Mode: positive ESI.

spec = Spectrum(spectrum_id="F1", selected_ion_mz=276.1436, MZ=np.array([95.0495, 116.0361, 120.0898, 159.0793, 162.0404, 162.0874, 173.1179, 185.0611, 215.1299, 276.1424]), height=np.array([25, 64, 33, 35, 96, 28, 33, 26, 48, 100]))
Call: Best ion formula, uncertain: C12H22NO6+. A better scan would help confirm this. tR 2.1 min.
Ranked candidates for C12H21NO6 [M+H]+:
  2-(3-hydroxyheptanoylamino)pentanedioic acid, CCCCC(O)CC(=O)NC(CCC(=O)O)C(=O)O (in silico) 0.14
  not listed 0.86
Peak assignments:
  95.0495 = C6H7O+ (loss of C6H15NO5)
  116.0361 = C4H6NO3+ (loss of C8H16O3)
  159.0793 = C11H11O+ (loss of CH11NO5)
  162.0404 = C5H8NO5+ (loss of C7H14O)
  173.1179 = C9H17O3+ (loss of C3H5NO3)
  215.1299 = C11H19O4+ (loss of CH3NO2)
  276.1424 = precursor

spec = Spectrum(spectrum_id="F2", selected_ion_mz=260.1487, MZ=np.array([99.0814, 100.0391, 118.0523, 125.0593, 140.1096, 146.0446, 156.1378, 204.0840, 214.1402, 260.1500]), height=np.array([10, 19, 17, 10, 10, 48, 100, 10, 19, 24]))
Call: Best ion formula, uncertain: C12H22NO5+. A better scan would help confirm this. tR 2.2 min.
Peak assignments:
  99.0814 = C6H11O+ (loss of C6H11NO4)
  100.0391 = C4H6NO2+ (loss of C8H16O3)
  125.0593 = C7H9O2+ (loss of C5H13NO3)
  146.0446 = C5H8NO4+ (loss of C7H14O)
  156.1378 = C9H18NO+ (loss of C3H4O4)
  260.1500 = precursor

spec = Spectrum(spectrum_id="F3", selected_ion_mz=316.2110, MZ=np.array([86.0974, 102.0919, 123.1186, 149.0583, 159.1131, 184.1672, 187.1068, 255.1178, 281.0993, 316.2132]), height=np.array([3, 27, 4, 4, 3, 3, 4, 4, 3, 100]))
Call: C16H30NO5+; most likely C16H29NO5 as [M+H]+. No structure assigned. A better scan would help confirm this. tR 2.2 min.
Ranked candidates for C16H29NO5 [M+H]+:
  COC(=O)CCC(=O)OCCN1C(C)(C)CC(O)CC1(C)C 0.09
  CC1(C)CC(OC(=O)CCCC(=O)O)CC(C)(C)N1CCO (in silico) 0.03
  not listed 0.88
Peak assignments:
  86.0974 = C5H12N+
  102.0919 = C5H12NO+
  123.1186 = C9H15+ (loss of C7H15NO5)
  149.0583 = C9H9O2+ (loss of C7H21NO3)
  316.2132 = precursor

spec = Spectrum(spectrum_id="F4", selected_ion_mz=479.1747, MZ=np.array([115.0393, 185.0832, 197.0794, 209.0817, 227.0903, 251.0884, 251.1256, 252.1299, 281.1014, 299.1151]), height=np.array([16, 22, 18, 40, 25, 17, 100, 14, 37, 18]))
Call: [M+H]+ of C20H30O13; a weak lead is Kelampayoside A, COc1cc(OC2OC(COC3OCC(O)(CO)C3O)C(O)C(O)C2O)cc(OC)c1OC or something close to it. tR 2.3 min.
Ranked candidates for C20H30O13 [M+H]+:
  Kelampayoside A, COc1cc(OC2OC(COC3OCC(O)(CO)C3O)C(O)C(O)C2O)cc(OC)c1OC 0.21
  COc1cc(OC2OC(COC3OCC(O)C(O)C3O)C(O)C(O)C2O)cc(OC)c1OC 0.04
  COc1cc(OC2OC(COC3OC(CO)C(O)C3O)C(O)C(O)C2O)cc(OC)c1OC 0.03
  not listed 0.72
Peak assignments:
  115.0393 = C5H7O3+
  197.0794 = C10H13O4+
  209.0817 = C11H13O4+
  227.0903 = C11H15O5+
  251.1256 = C14H19O4+
  281.1014 = C14H17O6+ (loss of C6H14O7)
  299.1151 = C14H19O7+ (loss of C6H12O6)

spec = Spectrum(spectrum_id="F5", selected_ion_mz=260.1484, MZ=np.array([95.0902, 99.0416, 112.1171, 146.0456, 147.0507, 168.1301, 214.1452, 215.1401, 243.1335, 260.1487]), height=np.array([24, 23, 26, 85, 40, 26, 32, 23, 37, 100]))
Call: Best ion formula, uncertain: C12H22NO5+. A better scan would help confirm this. Some main peaks are unassigned, so the spectrum may be mixed. tR 2.4 min.

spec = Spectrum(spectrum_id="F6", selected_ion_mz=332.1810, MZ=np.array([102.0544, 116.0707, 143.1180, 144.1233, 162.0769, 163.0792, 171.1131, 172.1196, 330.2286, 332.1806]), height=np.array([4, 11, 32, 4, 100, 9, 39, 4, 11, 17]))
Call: C14H26N3O6+; most likely C14H25N3O6 as [M+H]+. No structure assigned. tR 2.4 min.
Peak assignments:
  102.0544 = C4H8NO2+
  116.0707 = C5H10NO2+
  143.1180 = C7H15N2O+ (loss of C7H11NO5)
  162.0769 = C6H12NO4+ (loss of C8H14N2O2)
  171.1131 = C8H15N2O2+ (loss of C6H11NO4)
  332.1806 = precursor

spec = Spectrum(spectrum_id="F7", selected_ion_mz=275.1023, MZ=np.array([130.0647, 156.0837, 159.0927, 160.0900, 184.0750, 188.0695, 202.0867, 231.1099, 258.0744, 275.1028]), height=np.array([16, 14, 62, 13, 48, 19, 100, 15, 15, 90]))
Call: Neutral losses: NH3 to 258.0744. Candidate ion formulas, none certain: C14H15N2O4+ 0.86. Top candidate: [M+H]+ of C14H14N2O4. If C14H15N2O4+: assigned ions: 258.0744 C14H12NO4+, 202.0867 C12H12NO2+, 188.0695 C11H10NO2+, 184.0750 C12H10NO+, 159.0927 C10H11N2+, 130.0647 C9H8N+. tR 2.4 min.

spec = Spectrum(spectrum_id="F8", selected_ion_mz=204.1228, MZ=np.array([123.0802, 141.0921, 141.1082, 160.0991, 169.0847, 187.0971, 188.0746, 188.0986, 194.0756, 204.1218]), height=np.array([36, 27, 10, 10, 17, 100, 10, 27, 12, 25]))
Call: C9H18NO4+; most likely C9H14O4 as [M+NH4]+. No structure assigned. A better scan would help confirm this. tR 2.4 min.
Peak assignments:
  123.0802 = C8H11O+ (loss of CH7NO3)
  141.0921 = C8H13O2+ (loss of CH5NO2)
  169.0847 = C9H13O3+ (loss of H2O + NH3)
  187.0971 = C9H15O4+ (loss of NH3)
  204.1218 = precursor

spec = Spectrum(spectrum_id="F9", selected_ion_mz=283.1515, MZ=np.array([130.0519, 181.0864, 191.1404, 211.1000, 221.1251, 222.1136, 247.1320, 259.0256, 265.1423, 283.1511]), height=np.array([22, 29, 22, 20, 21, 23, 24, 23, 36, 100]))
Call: Best ion formula, uncertain: C15H23O5+. A better scan would help confirm this. tR 2.4 min.

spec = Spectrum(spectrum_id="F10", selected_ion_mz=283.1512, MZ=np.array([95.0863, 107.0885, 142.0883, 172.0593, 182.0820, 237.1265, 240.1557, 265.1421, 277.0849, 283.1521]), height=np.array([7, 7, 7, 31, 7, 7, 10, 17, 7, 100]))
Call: Best ion formula, uncertain: C15H23O5+. A better scan would help confirm this. tR 2.5 min.

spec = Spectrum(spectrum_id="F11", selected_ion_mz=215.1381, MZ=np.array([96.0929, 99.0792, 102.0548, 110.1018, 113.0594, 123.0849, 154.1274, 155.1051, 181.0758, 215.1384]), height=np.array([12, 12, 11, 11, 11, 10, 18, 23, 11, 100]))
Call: Ion formula C10H19N2O3+; adduct and structure open. A better scan would help confirm this. tR 2.5 min.

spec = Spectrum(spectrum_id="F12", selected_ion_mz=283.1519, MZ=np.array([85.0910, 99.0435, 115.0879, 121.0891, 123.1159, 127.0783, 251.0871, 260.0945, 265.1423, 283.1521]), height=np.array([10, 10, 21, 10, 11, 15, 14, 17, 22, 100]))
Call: Best ion formula, uncertain: C15H23O5+. A better scan would help confirm this. tR 2.5 min.

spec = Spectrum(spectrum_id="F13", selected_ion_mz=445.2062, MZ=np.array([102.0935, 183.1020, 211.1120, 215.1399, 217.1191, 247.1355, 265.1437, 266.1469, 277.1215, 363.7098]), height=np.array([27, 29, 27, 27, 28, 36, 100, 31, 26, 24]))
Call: Ion formula C21H33O10+; adduct and structure open. A better scan would help confirm this. Some main peaks are unassigned, so the spectrum may be mixed. tR 2.6 min.

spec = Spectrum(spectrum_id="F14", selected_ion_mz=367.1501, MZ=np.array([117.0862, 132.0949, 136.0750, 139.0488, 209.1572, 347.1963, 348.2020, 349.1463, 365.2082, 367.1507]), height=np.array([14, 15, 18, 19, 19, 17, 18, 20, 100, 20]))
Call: Best ion formula, uncertain: C17H23N2O7+. This spectrum alone may not be enough to confirm it. Some main peaks are unassigned, so the spectrum may be mixed. tR 2.6 min.

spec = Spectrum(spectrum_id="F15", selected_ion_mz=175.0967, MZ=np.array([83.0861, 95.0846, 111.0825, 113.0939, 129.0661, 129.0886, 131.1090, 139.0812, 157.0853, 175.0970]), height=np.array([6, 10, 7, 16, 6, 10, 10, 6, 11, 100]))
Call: Best ion formula, uncertain: C8H15O4+. tR 2.7 min.

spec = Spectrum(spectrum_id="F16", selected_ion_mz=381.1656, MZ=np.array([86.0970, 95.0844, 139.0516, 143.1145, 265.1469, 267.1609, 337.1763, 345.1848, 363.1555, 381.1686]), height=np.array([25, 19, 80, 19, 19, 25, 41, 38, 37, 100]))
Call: Neutral losses: H2O to 363.1555, CO2 to 337.1763. By mass alone: 86.0970 C5H12N+. Possible markers: 86.0970 (leucine or isoleucine immonium). tR 2.7 min.

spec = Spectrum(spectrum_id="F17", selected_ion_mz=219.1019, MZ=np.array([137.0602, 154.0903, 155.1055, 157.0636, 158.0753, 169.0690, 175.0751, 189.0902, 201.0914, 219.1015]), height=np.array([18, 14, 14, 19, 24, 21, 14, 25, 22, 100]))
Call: Ion formula C13H15O3+; adduct and structure open. tR 2.8 min.

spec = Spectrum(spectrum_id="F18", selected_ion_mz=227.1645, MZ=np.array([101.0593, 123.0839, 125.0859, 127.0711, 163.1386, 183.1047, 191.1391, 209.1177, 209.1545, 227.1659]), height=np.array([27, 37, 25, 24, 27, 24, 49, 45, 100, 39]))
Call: Best ion formula, uncertain: C13H23O3+. Some main peaks are unassigned, so the spectrum may be mixed. tR 2.8 min.

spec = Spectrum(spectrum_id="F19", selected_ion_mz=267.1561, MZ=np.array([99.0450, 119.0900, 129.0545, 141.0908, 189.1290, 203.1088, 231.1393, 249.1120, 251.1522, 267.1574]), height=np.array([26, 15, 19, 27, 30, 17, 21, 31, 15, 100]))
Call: Best ion formula, uncertain: C15H23O4+. A better scan would help confirm this. tR 2.8 min.

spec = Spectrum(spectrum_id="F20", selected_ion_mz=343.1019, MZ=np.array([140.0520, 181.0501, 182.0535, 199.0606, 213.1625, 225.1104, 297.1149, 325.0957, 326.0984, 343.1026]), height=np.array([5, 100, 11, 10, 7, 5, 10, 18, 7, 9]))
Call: Best ion formula, uncertain: C15H19O9+. tR 2.9 min.
Peak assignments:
  181.0501 = C9H9O4+ (loss of C6H10O5)
  199.0606 = C9H11O5+ (loss of C6H8O4)
  225.1104 = C12H17O4+ (loss of C3H2O5)
  325.0957 = C15H17O8+ (loss of H2O)
  343.1026 = precursor

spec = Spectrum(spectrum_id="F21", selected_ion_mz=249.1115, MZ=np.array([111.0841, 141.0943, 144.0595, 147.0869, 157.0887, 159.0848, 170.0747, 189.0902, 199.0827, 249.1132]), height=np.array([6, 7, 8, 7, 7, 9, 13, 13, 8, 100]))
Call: Ion formula C14H17O4+; adduct and structure open. A better scan would help confirm this. tR 2.9 min.

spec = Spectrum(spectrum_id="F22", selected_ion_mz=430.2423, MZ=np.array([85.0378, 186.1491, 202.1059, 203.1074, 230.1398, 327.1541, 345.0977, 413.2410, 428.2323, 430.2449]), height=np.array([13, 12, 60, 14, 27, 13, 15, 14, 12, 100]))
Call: Likely COC(=O)CCC(=O)OCCN1C(C)(C)CC(OC(=O)CCC(=O)OC)CC1(C)C (C21H35NO8, [M+H]+). A better scan would help confirm this. tR 2.9 min.
Ranked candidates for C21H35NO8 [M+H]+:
  COC(=O)CCC(=O)OCCN1C(C)(C)CC(OC(=O)CCC(=O)OC)CC1(C)C 0.71
  not listed 0.29
Peak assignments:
  186.1491 = C10H20NO2+
  202.1059 = C9H16NO4+
  230.1398 = C11H20NO4+
  430.2449 = precursor

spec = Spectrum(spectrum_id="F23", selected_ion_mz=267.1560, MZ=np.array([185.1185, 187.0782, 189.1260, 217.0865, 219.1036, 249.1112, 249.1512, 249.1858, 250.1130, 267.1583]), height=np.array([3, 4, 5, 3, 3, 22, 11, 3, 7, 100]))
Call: Best ion formula, uncertain: C15H23O4+. A better scan would help confirm this. tR 2.9 min.

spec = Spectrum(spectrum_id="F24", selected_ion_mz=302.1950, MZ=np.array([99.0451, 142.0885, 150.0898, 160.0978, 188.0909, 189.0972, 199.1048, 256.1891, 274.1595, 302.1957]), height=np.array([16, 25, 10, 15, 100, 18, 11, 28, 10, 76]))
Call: Best ion formula, uncertain: C15H28NO5+. A better scan would help confirm this. tR 2.9 min.
Peak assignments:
  99.0451 = C5H7O2+
  150.0898 = C9H12NO+ (loss of C6H16O4)
  160.0978 = C7H14NO3+ (loss of C8H14O2)
  188.0909 = C8H14NO4+ (loss of C7H14O)
  256.1891 = C14H26NO3+ (loss of CH2O2)
  302.1957 = precursor

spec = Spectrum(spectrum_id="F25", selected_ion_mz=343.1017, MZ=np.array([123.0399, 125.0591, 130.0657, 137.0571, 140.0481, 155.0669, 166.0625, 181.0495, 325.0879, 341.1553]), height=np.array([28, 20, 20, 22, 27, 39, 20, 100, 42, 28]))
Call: Best ion formula, uncertain: C15H19O9+. A better scan would help confirm this. Some main peaks are unassigned, so the spectrum may be mixed. tR 2.9 min.

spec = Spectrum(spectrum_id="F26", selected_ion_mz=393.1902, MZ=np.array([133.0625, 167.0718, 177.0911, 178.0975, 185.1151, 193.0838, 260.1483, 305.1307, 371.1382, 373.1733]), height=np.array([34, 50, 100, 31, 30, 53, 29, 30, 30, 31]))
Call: Best ion formula, uncertain: C19H30NaO7+. Another ion of the same compound would help confirm this. tR 3.0 min.

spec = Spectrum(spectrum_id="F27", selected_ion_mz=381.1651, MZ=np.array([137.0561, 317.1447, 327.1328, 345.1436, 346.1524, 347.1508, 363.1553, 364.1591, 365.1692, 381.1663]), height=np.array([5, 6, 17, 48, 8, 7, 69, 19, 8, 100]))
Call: Neutral losses: H2O to 363.1553, 2 H2O to 345.1436, 3 H2O to 327.1328. Candidate ion formulas, none certain: C18H25N2O7+ 0.75. Top candidate: [M+H]+ of C18H24N2O7. If C18H25N2O7+: fragment formulas: 363.1553 C18H23N2O6+, 345.1436 C18H21N2O5+, 327.1328 C18H19N2O4+, 137.0561 C3H9N2O4+. tR 3.0 min.

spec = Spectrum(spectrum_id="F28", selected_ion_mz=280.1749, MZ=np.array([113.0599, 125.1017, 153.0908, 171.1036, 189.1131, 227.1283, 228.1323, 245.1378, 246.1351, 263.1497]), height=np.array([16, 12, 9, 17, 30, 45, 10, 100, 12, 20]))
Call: Best ion formula, uncertain: C12H26NO6+. tR 3.0 min.
Peak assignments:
  113.0599 = C6H9O2+ (loss of C6H17NO4)
  153.0908 = C9H13O2+ (loss of C3H13NO4)
  171.1036 = C9H15O3+ (loss of C3H11NO3)
  189.1131 = C9H17O4+ (loss of C3H9NO2)
  227.1283 = C12H19O4+ (loss of 2 H2O + NH3)
  245.1378 = C12H21O5+ (loss of H2O + NH3)
  246.1351 = C11H20NO5+ (loss of CH6O)
  263.1497 = C12H23O6+ (loss of NH3)

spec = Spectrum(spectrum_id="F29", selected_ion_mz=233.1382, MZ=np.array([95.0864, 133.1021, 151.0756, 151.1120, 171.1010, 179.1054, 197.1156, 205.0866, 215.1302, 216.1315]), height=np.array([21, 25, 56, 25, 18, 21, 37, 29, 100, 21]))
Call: Best ion formula, uncertain: C11H21O5+. A better scan would help confirm this. tR 3.1 min.
Peak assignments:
  95.0864 = C7H11+ (loss of C4H10O5)
  133.1021 = C10H13+ (loss of CH8O5)
  151.0756 = C9H11O2+ (loss of C2H10O3)
  151.1120 = C10H15O+ (loss of CH6O4)
  171.1010 = C9H15O3+ (loss of C2H6O2)
  179.1054 = C11H15O2+ (loss of 3 H2O)
  197.1156 = C11H17O3+ (loss of 2 H2O)
  215.1302 = C11H19O4+ (loss of H2O)

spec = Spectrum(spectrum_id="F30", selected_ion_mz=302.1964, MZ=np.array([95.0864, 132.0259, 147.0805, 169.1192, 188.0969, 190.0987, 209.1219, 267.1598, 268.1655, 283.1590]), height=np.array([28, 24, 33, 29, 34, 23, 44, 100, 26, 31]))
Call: Best ion formula, uncertain: C15H28NO5+. tR 3.1 min.

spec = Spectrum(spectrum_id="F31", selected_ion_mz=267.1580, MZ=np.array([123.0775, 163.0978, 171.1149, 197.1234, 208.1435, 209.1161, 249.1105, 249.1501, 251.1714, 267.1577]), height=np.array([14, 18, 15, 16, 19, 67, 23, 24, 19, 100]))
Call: Best ion formula, uncertain: C15H23O4+. tR 3.1 min.

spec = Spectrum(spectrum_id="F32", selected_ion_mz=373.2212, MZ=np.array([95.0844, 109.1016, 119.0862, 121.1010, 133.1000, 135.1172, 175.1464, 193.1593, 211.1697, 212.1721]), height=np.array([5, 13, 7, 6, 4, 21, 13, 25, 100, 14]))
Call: [M+H]+ of C19H32O7; a weak lead is CC1=C(CCC(C)OC2OC(CO)C(O)C(O)C2O)C(C)(C)CC(=O)C1 or something close to it. tR 3.1 min.
Ranked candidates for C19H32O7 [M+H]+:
  CC1=C(CCC(C)OC2OC(CO)C(O)C(O)C2O)C(C)(C)CC(=O)C1 0.54
  not listed 0.46
Peak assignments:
  95.0844 = C7H11+
  109.1016 = C8H13+
  119.0862 = C9H11+
  121.1010 = C9H13+
  135.1172 = C10H15+
  175.1464 = C13H19+ (loss of C6H14O7)
  193.1593 = C13H21O+ (loss of C6H12O6)
  211.1697 = C13H23O2+ (loss of C6H10O5)

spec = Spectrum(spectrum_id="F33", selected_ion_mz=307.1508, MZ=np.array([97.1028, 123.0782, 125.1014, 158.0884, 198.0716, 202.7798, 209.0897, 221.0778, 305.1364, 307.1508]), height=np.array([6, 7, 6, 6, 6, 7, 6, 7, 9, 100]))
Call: Best ion formula, uncertain: C17H23O5+. A better scan would help confirm this. tR 3.1 min.

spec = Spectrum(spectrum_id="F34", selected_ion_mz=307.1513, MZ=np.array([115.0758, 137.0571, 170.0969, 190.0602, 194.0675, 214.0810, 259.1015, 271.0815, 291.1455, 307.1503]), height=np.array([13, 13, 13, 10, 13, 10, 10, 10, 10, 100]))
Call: Best ion formula, uncertain: C17H23O5+. A better scan would help confirm this. tR 3.2 min.

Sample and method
Organism or sample type: Homo sapiens
Mass spectrometer: maXis
Preparation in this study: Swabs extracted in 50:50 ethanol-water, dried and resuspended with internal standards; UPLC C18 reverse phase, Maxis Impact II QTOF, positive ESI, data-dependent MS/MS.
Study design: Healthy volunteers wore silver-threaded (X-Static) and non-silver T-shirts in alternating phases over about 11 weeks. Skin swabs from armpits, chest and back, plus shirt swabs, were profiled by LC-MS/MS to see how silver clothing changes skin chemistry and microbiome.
Clinical group: healthy
Material: skin swab, upper back
Method: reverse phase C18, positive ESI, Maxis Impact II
Time: Week 9
Title: Lululemon clothes study
Tags: clothes, beauty
